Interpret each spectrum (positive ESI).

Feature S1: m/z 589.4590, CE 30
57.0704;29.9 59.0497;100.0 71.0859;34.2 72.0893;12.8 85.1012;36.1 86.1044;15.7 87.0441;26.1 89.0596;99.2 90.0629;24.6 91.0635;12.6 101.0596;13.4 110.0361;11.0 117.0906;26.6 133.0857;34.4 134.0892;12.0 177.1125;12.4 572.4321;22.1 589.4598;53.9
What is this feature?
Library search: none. No confident formula. Losses from the precursor: NH3 to 572.4321. Fragments with one fitting formula: 133.0857 C6H13O3+, 117.0906 C6H13O2+, 89.0596 C4H9O2+, 87.0441 C4H7O2+, 85.1012 C6H13+, 71.0859 C5H11+, 59.0497 C3H7O+, 57.0704 C4H9+. Often a marker: 133.0857 (polyethylene glycol unit), 89.0596 (polyethylene glycol unit); isomers are possible. RT 13.8 min.

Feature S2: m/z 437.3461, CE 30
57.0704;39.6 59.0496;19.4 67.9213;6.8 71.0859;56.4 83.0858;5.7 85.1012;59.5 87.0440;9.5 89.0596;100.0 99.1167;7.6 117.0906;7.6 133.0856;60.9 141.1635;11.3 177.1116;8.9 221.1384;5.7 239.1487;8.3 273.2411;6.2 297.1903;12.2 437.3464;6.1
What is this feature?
Tentatively CCCCCCCCCCCOCCOCCOCCOCCOCCOCCO or a related isomer (C23H48O7, [M+H]+). (p = 0.58). RT 13.8 min.
Chance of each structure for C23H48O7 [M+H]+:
  CCCCCCCCCCCOCCOCCOCCOCCOCCOCCO: 0.58
  not listed: 0.42

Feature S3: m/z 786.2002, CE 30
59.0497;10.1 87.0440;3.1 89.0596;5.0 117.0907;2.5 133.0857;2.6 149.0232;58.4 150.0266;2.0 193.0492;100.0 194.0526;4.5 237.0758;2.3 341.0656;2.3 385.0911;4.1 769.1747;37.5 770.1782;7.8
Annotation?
Fragment formulas: 769.1747 C40H33O16+, 385.0911 C20H17O8+, 193.0492 C10H9O4+, 149.0232 C8H5O3+, 89.0596 C4H9O2+, 59.0497 C3H7O+. Likely O=C1OCCOC(=O)c2ccc(cc2)C(=O)OCCOC(=O)c2ccc(cc2)C(=O)OCCOC(=O)c2ccc(cc2)C(=O)OCCOC(=O)c2ccc1cc2 (C40H32O16, [M+NH4]+). (p = 0.74). RT 13.8 min.
Chance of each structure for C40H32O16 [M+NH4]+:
  O=C1OCCOC(=O)c2ccc(cc2)C(=O)OCCOC(=O)c2ccc(cc2)C(=O)OCCOC(=O)c2ccc(cc2)C(=O)OCCOC(=O)c2ccc1cc2: 0.74
  not listed: 0.26

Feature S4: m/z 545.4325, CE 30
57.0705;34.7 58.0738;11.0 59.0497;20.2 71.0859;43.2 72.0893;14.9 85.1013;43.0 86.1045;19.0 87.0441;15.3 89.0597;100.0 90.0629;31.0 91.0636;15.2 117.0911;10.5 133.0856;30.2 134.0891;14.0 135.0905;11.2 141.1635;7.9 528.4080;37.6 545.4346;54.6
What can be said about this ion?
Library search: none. No confident formula. Fragments with one fitting formula: 133.0856 C6H13O3+, 117.0911 C6H13O2+, 89.0597 C4H9O2+, 87.0441 C4H7O2+, 85.1013 C6H13+, 71.0859 C5H11+, 59.0497 C3H7O+, 57.0705 C4H9+. Often a marker: 133.0856 (polyethylene glycol unit), 89.0597 (polyethylene glycol unit); isomers are possible. RT 13.8 min.

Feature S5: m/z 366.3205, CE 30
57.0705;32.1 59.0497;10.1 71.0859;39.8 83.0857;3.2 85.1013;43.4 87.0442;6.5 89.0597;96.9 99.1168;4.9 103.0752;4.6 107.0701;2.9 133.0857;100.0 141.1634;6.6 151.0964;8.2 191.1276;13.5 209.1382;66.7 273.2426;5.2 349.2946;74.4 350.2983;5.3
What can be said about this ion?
C19H44NO5+; most likely C19H40O5 as [M+NH4]+. No structure assigned. Class: Organooxygen compounds. (p = 0.89). RT 13.8 min.
Chance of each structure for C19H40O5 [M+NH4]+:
  CCCCCCCCCCOCC(C)OCCOCCOCCO (in silico): 0.06
  CCCCCCCCCCOCCCOCCOCCOCCO (in silico): 0.05
  not listed: 0.89

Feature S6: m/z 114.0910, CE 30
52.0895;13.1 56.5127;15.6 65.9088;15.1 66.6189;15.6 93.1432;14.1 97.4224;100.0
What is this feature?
Best ion formula, uncertain: C6H12NO+. This scan alone may not settle the call. Some main peaks are unassigned, so the spectrum may be mixed. RT 13.8 min.

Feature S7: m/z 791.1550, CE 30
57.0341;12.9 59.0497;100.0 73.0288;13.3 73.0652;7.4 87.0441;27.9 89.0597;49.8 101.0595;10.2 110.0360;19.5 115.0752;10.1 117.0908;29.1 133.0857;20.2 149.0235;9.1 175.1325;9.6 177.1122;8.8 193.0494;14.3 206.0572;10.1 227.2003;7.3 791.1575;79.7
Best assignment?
[M+Na]+ of C40H32O16; best candidate, uncertain: O=C1OCCOC(=O)c2ccc(cc2)C(=O)OCCOC(=O)c2ccc(cc2)C(=O)OCCOC(=O)c2ccc(cc2)C(=O)OCCOC(=O)c2ccc1cc2. Another ion of the same compound would help confirm this. (p = 0.65). RT 13.8 min.

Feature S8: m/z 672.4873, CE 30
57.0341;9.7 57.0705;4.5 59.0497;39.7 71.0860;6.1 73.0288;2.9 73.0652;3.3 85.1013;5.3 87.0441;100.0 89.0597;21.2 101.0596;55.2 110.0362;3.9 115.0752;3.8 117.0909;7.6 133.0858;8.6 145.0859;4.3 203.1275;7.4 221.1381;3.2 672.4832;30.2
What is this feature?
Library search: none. Tentative formulas, best first: C37H72NO5P2+, score 0.46; C33H70NO12+, score 0.24. Fragments with one fitting formula: 133.0858 C6H13O3+, 117.0909 C6H13O2+, 101.0596 C5H9O2+, 89.0597 C4H9O2+, 87.0441 C4H7O2+, 71.0860 C5H11+, 59.0497 C3H7O+, 57.0341 C3H5O+. Often a marker: 89.0597 (polyethylene glycol unit); isomers are possible. The spectrum may be mixed. RT 13.8 min.

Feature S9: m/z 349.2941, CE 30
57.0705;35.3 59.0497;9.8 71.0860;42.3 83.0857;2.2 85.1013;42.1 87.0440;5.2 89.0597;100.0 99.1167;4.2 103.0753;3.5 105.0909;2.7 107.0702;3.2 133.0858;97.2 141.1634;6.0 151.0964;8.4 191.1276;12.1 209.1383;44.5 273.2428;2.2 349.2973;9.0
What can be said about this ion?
C19H41O5+; most likely C19H40O5 as [M+H]+. No structure assigned. Class: Organooxygen compounds. (p = 0.96). RT 13.8 min.
Chance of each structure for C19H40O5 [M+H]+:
  CCCCCCCCCCOCC(C)OCCOCCOCCO (in silico): 0.07
  CCCCCCCCCCOCCCOCCOCCOCCO (in silico): 0.05
  not listed: 0.88

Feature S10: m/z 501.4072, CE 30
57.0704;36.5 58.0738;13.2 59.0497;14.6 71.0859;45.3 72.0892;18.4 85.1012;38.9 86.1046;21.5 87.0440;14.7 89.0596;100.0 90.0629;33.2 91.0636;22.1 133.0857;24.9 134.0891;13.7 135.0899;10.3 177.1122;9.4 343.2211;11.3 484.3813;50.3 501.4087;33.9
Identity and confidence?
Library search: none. No confident formula. Losses from the precursor: NH3 to 484.3813. Fragments with one fitting formula: 133.0857 C6H13O3+, 89.0596 C4H9O2+, 87.0440 C4H7O2+, 85.1012 C6H13+, 71.0859 C5H11+, 59.0497 C3H7O+, 57.0704 C4H9+. Often a marker: 133.0857 (polyethylene glycol unit), 89.0596 (polyethylene glycol unit); isomers are possible. RT 13.8 min.

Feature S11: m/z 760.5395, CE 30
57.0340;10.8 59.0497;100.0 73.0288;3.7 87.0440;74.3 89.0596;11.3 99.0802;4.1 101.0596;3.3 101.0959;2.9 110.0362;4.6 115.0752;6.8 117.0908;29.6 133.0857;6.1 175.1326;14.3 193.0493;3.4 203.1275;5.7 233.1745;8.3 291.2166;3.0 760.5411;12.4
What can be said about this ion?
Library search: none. No confident formula. Fragments with one fitting formula: 133.0857 C6H13O3+, 117.0908 C6H13O2+, 115.0752 C6H11O2+, 89.0596 C4H9O2+, 87.0440 C4H7O2+, 59.0497 C3H7O+, 57.0340 C3H5O+. RT 13.8 min.

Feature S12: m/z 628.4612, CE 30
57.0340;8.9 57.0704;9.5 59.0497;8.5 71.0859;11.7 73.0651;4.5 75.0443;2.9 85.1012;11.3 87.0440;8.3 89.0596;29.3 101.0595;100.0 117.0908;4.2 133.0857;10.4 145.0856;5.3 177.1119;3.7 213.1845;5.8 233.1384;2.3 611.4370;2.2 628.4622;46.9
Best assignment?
C31H66NO11+; most likely C31H62O11 as [M+NH4]+. No structure assigned. (p = 0.82). RT 13.8 min.
Chance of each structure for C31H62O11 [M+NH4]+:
  CCCCCCCCCCOCCOCCOCCOCCOCCOCCOCCOCCOCCOCC(C)=O (in silico): 0.07
  CCCCCCCCCCOCCOCCOCCOCCOCCOCCOCCOCCOCCC(=O)OCC: 0.05
  not listed: 0.88

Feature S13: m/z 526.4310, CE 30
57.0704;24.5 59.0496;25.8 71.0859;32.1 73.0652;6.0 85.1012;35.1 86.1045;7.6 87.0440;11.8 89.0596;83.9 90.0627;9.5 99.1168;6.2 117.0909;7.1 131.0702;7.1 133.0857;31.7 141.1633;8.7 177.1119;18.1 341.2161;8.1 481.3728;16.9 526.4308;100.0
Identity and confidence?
C27H60NO8+; most likely C27H56O8 as [M+NH4]+. No structure assigned. (p = 0.74). RT 13.8 min.
Chance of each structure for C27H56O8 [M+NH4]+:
  CCCCCCCCCCCCCOCCOCCOCCOCCOCCOCCOCCO: 0.43
  CC(C)CCCCCCCCCCOCCOCCOCCOCCOCCOCCOCCO: 0.05
  CCCCCCCCCCCCOCCOCCOCCOCCOCCOCCOCCOC: 0.03
  not listed: 0.49

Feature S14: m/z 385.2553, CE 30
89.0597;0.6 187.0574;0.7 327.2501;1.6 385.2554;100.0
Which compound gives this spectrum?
Best ion formula, uncertain: C19H38NaO6+. (p = 0.77). RT 13.8 min.
Chance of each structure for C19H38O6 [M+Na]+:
  2-(hydroxymethyl)-6-tridecoxyoxane-3,4,5-triol, CCCCCCCCCCCCCOC1OC(CO)C(O)C(O)C1O: 0.13
  2-[2-[2-(2-undecoxyethoxy)ethoxy]ethoxy]acetic acid, CCCCCCCCCCCOCCOCCOCCOCC(=O)O: 0.11
  not listed: 0.76

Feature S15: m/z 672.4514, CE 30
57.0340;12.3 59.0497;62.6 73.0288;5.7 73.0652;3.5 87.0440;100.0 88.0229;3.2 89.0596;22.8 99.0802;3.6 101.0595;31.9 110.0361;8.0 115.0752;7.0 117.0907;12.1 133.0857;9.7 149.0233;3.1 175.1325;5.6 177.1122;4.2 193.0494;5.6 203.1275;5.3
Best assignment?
Best ion formula, uncertain: C32H66NO13+. The call may need more than this one scan. (p = 0.57). RT 13.8 min.

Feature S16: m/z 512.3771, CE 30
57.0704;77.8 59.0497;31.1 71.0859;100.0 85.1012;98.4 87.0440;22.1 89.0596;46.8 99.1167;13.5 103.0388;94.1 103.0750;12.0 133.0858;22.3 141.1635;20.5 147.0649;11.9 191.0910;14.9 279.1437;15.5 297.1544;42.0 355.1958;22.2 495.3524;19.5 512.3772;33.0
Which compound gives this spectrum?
Best ion formula, uncertain: C25H54NO9+. (p = 0.62). RT 13.9 min.

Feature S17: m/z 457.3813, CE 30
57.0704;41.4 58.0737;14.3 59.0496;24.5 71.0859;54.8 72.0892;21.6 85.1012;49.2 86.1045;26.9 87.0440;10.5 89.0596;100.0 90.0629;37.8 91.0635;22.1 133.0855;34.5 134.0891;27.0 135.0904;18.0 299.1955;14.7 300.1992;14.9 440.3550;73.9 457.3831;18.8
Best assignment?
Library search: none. No confident formula. Losses from the precursor: NH3 to 440.3550. Fragments with one fitting formula: 133.0855 C6H13O3+, 89.0596 C4H9O2+, 87.0440 C4H7O2+, 85.1012 C6H13+, 71.0859 C5H11+, 59.0496 C3H7O+, 57.0704 C4H9+. Often a marker: 133.0855 (polyethylene glycol unit), 89.0596 (polyethylene glycol unit); isomers are possible. RT 13.9 min.

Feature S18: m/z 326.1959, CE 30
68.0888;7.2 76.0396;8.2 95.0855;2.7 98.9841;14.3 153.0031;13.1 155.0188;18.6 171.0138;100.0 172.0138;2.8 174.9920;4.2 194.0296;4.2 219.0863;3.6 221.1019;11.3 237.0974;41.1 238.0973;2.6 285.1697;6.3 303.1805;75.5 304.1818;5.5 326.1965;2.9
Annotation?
Best ion formula, uncertain: C17H28NO5+. The call may need more than this one scan. Some main peaks are unassigned, so the spectrum may be mixed. RT 13.9 min.

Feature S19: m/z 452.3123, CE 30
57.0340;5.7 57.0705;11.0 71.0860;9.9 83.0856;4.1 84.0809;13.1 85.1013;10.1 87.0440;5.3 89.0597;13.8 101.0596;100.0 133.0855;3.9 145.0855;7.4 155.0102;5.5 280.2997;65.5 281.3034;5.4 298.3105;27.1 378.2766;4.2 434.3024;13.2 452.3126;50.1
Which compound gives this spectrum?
Probably LPE O-17:1, C22H46NO6P, as [M+H]+. (p = 0.77). RT 13.9 min.

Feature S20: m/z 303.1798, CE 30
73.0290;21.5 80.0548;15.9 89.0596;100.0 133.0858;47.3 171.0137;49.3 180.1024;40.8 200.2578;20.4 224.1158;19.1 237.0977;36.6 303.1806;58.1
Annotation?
Fragments: 133.0858 C6H13O3+, 89.0596 C4H9O2+, 73.0290 C3H5O2+. Best ion formula, uncertain: C15H27O6+. RT 13.9 min.

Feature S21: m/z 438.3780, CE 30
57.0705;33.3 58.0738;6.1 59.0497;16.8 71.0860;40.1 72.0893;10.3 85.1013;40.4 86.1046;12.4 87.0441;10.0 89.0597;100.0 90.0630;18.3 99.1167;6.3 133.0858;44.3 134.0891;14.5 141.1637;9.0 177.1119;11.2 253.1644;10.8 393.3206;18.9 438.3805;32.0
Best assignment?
C23H52NO6+; most likely C23H48O6 as [M+NH4]+. No structure assigned. (p = 0.74) The spectrum may be mixed. RT 13.9 min.
Chance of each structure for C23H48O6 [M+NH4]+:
  2-[2-[2-[2-(2-tridecoxyethoxy)ethoxy]ethoxy]ethoxy]ethanol, CCCCCCCCCCCCCOCCOCCOCCOCCOCCO: 0.39
  CCCCCCCCC(CCCC)OCCOCCOCCOCCOCCO: 0.03
  not listed: 0.58

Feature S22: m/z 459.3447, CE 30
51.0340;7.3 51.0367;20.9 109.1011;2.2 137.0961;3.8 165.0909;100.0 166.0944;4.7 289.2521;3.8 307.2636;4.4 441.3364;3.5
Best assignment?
C29H47O4+; most likely C29H46O4 as [M+H]+. No structure assigned. Class: Prenol lipids. (p = 0.86) The spectrum may be mixed. RT 13.9 min.

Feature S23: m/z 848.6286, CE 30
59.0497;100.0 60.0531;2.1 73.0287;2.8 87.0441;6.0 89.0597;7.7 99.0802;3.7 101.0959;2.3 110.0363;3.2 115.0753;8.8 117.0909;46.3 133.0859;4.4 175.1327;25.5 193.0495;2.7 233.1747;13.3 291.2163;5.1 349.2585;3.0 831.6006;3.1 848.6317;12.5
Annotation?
Main product ions: 233.1747 C12H25O4+, 175.1327 C9H19O3+, 117.0909 C6H13O2+, 59.0497 C3H7O+. Likely CC(O)COC(C)COC(C)COC(C)COC(C)COC(C)COC(C)COC(C)COC(C)COC(C)COC(C)COC(C)COC(C)COC(C)CO (C42H86O15, [M+NH4]+). (p = 0.76). RT 13.9 min.
Chance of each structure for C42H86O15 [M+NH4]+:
  CC(O)COC(C)COC(C)COC(C)COC(C)COC(C)COC(C)COC(C)COC(C)COC(C)COC(C)COC(C)COC(C)COC(C)CO: 0.76
  not listed: 0.24

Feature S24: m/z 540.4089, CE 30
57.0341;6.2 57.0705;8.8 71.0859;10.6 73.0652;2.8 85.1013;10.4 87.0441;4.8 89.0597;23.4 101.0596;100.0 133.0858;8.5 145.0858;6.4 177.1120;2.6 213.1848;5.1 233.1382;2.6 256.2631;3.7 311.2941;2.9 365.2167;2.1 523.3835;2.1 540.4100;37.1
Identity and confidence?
Best ion formula, uncertain: C27H58NO9+. (p = 0.59). RT 13.9 min.
Chance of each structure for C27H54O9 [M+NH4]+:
  CCCCCCCCCCOCCOCCOCCOCCOCCOCCOCCOCC(C)=O: 0.39
  not listed: 0.61

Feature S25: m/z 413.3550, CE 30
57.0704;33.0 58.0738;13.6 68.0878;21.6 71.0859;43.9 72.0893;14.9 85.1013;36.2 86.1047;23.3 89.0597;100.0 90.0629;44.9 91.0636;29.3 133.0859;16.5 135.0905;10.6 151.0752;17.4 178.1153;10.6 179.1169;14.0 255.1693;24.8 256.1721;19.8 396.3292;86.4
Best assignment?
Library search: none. No confident formula. Losses from the precursor: NH3 to 396.3292. Fragments with one fitting formula: 133.0859 C6H13O3+, 89.0597 C4H9O2+, 85.1013 C6H13+, 71.0859 C5H11+, 57.0704 C4H9+. Often a marker: 133.0859 (polyethylene glycol unit), 89.0597 (polyethylene glycol unit); isomers are possible. RT 13.9 min.

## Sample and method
Acquired on: Thermo Scientific Q Exactive Plus
Accession: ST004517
